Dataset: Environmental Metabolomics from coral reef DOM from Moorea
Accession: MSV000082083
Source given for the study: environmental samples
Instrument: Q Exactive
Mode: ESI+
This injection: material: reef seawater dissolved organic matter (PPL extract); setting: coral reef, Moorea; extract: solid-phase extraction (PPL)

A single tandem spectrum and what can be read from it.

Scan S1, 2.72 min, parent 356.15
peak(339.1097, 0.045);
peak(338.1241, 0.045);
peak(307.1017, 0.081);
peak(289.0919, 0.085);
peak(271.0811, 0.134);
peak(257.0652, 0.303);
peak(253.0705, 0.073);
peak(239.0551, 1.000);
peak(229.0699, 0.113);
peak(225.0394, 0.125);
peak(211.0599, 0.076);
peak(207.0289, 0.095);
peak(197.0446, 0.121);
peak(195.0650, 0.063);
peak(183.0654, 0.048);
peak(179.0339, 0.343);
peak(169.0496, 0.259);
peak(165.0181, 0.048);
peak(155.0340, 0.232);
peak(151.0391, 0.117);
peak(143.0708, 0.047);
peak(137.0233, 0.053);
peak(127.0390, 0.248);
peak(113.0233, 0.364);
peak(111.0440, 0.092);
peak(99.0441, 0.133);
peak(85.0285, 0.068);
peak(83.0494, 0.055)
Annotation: By mass alone: 169.0496 C8H9O4+, 155.0340 C7H7O4+, 127.0390 C6H7O3+, 113.0233 C5H5O3+, 111.0440 C6H7O2+, 99.0441 C5H7O2+, 85.0285 C4H5O2+, 83.0494 C5H7O+.
